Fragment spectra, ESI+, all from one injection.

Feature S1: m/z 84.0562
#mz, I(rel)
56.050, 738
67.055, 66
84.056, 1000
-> Tentative composition C3H6N3+. A better scan would help confirm this. Retention 444 s.

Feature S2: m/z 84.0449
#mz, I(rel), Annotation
56.050, 201, C3H6N+ (loss of CO)
70.953, 10, 
71.903, 8, 
84.045, 1000, C4H6NO+ precursor
-> Ion formula C4H6NO+; adduct and structure open. A better scan would help confirm this. Retention 447 s.

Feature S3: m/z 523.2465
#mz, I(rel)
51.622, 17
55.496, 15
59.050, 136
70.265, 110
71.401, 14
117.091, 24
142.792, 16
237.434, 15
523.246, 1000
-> Tentative composition C29H40KO6+. This ion alone may not settle the call. Retention 448 s.

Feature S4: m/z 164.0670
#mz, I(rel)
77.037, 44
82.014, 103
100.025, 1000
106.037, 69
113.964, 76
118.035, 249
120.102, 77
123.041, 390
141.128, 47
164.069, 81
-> Likely magnesium adduct ion: MgC6H10N3O+. Retention 449 s.

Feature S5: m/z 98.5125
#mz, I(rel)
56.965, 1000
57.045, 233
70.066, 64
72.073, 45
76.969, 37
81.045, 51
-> No annotation. Retention 450 s.

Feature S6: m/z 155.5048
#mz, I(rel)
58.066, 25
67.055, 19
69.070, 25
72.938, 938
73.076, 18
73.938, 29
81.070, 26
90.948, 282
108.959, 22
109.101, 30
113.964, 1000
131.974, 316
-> Likely inorganic or metal-containing ion. Retention 450 s.

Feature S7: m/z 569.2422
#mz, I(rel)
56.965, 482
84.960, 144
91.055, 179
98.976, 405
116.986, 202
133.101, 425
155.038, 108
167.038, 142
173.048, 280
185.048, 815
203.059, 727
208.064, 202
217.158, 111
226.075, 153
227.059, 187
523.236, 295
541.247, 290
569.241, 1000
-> Neutral losses: CO to 541.247, CH2O2 to 523.236. By mass alone: 133.101 C10H13+, 91.055 C7H7+. Retention 452 s.

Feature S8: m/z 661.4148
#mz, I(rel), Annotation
100.112, 24, C6H14N+
150.053, 147, C6H9NNaO2+
154.084, 20, 
168.099, 19, C7H15NNaO2+
222.110, 270, 
263.136, 58, 
277.152, 75, 
335.192, 73, 
363.189, 86, 
377.205, 250, 
430.267, 46, C22H37N3NaO4+
435.245, 47, 
449.262, 57, 
462.258, 54, 
476.272, 214, C23H39N3NaO6+
548.334, 47, 
589.357, 85, 
661.414, 1000, C33H58N4NaO8+ precursor
-> Likely formula C33H58N4O8 ([M+Na]+, ion C33H58N4NaO8+). Class: Peptidomimetics. Retention 454 s.
Candidates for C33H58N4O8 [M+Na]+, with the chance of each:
- Sporidesmolide-I, CC(C)CC1N=C(O)C(C(C)C)N=C(O)C(C(C)C)OC(=O)C(CC(C)C)N(C)C(=O)C(C(C)C)N=C(O)C(C(C)C)OC1=O, p=0.16
- CC(C)CC1NC(=O)C(C(C)C)NC(=O)CC(C)COC(=O)C(CC(C)C)N(C)C(=O)C(C(C)C)NC(=O)C(C(C)C)OC1=O, p=0.14
- none of these, p=0.70

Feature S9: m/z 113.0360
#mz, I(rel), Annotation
58.066, 9, 
68.050, 19, 
69.034, 288, 
70.029, 407, C3H4NO+ (loss of HNCO)
83.060, 11, 
86.061, 62, 
89.002, 10, 
90.001, 42, 
95.024, 22, C4H3N2O+ (loss of H2O)
95.061, 11, 
96.008, 246, C4H2NO2+ (loss of NH3)
98.008, 12, 
100.116, 8, 
113.035, 1000, C4H5N2O2+ precursor
-> [M+H]+ of C4H4N2O2; best candidate, uncertain: Uracil, O=c1cc[nH]c(=O)[nH]1. Retention 456 s.
Candidates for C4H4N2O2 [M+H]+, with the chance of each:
- Uracil, O=c1cc[nH]c(=O)[nH]1, p=0.52
- none of these, p=0.48

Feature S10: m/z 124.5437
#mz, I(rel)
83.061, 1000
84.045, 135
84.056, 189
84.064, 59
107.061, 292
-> No annotation. Retention 456 s.

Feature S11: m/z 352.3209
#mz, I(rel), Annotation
55.055, 267, C4H7+
57.071, 123, C4H9+
67.055, 688, C5H7+
69.071, 124, C5H9+
79.055, 90, C6H7+
81.070, 888, C6H9+
83.086, 223, C6H11+
93.070, 108, C7H9+
95.086, 686, C7H11+
97.101, 82, C7H13+
109.101, 389, C8H13+
121.102, 100, C9H13+
123.117, 201, C9H15+
133.100, 51, 
193.007, 55, 
317.284, 105, C22H37O+ (loss of H2O + NH3)
335.294, 1000, C22H39O2+ (loss of NH3)
352.321, 306, C22H42NO2+ precursor
-> Likely formula C22H38O2 ([M+NH4]+, ion C22H42NO2+). Class: Fatty Acyls. Retention 457 s.

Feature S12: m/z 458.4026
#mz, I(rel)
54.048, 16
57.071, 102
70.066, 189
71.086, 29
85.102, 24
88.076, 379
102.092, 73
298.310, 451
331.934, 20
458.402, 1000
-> Tentative formulas, best first: C27H56NO2S+, score 0.20. By mass alone: 88.076 C4H10NO+, 85.102 C6H13+, 71.086 C5H11+, 70.066 C4H8N+, 57.071 C4H9+. Retention 458 s.

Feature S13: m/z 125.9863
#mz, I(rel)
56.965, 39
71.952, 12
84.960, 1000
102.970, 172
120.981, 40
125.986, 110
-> Likely calcium adduct ion: CaC3H4NO2+. Retention 458 s.

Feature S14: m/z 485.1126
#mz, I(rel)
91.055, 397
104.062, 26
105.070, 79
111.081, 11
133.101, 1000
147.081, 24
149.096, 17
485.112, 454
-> Tentative formulas, best first: C17H25O16+, score 0.48. By mass alone: 133.101 C10H13+, 105.070 C8H9+, 91.055 C7H7+. Retention 458 s.

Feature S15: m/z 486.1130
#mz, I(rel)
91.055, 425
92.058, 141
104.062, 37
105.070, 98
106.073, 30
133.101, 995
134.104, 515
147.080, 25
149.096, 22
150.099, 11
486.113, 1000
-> By mass alone: 133.101 C10H13+, 105.070 C8H9+, 91.055 C7H7+. Retention 458 s.

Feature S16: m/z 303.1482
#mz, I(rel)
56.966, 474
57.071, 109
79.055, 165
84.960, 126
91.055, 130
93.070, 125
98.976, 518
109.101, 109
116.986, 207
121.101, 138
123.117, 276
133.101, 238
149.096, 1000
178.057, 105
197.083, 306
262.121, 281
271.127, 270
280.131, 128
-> By mass alone: 133.101 C10H13+, 123.117 C9H15+, 121.101 C9H13+, 109.101 C8H13+, 93.070 C7H9+, 91.055 C7H7+, 79.055 C6H7+, 57.071 C4H9+. Retention 459 s.

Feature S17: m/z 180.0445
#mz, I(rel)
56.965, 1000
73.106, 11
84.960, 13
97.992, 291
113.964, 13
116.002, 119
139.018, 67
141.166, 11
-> Likely calcium adduct ion: CaC6H10N3O+. Retention 462 s.

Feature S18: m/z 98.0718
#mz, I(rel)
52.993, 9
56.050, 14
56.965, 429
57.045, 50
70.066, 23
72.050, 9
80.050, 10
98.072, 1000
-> Tentative composition C4H8N3+. This spectrum alone may not be enough to confirm it. Retention 465 s.

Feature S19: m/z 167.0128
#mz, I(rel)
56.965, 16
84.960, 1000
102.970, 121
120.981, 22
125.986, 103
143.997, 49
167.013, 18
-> Likely calcium adduct ion: CaC5H7N2O2+. Retention 465 s.

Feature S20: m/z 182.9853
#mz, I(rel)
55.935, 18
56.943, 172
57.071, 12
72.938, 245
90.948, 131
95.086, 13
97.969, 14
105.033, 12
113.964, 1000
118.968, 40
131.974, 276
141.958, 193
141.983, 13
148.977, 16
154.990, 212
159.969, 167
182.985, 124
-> Likely inorganic or metal-containing ion. Retention 465 s.

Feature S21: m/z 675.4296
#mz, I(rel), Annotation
67.095, 11, 
100.112, 20, C6H14N+
150.052, 98, C6H9NNaO2+
154.084, 16, C6H13NNaO2+
168.100, 15, C7H15NNaO2+
222.109, 143, 
236.125, 62, 
277.152, 78, 
349.209, 75, 
377.204, 298, 
393.193, 14, C21H29O7+
444.282, 19, 
449.261, 87, 
476.273, 87, C23H39N3NaO6+
490.287, 225, C24H41N3NaO6+
562.348, 46, 
603.371, 46, C30H52N4NaO7+ (loss of C4H8O)
675.428, 1000, C34H60N4NaO8+ precursor
-> Tentative composition C34H60N4NaO8+. Retention 466 s.

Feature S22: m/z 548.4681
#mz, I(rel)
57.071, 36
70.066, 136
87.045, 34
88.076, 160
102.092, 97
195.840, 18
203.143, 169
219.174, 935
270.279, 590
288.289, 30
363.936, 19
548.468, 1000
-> Tentative formulas, best first: C34H62NO4+, score 0.87. If C34H62NO4+: peaks explained: 270.279 C17H36NO+, 219.174 C15H23O+, 203.143 C14H19O+. Retention 468 s.

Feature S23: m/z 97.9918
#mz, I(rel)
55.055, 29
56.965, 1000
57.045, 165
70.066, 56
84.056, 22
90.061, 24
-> Likely inorganic or metal-containing ion. Retention 468 s.

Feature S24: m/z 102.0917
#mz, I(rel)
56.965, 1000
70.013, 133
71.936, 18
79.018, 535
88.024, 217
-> Tentative composition C5H12NO+. This spectrum alone may not be enough to confirm it. Much of the strong signal is not assigned to this ion. Retention 469 s.

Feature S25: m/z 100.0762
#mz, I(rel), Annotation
55.018, 40, C3H3O+ (loss of C2H7N)
55.055, 215, C4H7+ (loss of CH3NO)
56.050, 31, C3H6N+ (loss of C2H4O)
58.066, 25, C3H8N+ (loss of C2H2O)
69.034, 23, C4H5O+ (loss of CH5N)
70.069, 23, 
72.045, 90, C3H6NO+ (loss of C2H4)
72.081, 41, C4H10N+ (loss of CO)
82.029, 32, 
82.066, 34, C5H8N+ (loss of H2O)
83.013, 92, 
83.024, 32, 
83.086, 245, 
100.076, 1000, C5H10NO+ precursor
-> Ion formula C5H10NO+; adduct and structure open. Retention 470 s.

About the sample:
MS platform: Q Exactive Plus
Preparation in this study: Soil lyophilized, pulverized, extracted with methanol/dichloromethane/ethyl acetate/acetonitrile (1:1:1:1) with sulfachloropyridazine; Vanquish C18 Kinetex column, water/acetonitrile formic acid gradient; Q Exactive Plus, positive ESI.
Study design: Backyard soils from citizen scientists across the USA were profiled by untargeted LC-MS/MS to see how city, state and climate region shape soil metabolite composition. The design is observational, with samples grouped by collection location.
State: MO
Extract: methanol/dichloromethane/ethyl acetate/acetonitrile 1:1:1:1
Setting: city: Blue Springs
Method: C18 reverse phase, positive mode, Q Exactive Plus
Material: backyard soil
Title: Universtiy of Oklahoma USA soils 2019
Keywords: soil, citizen science
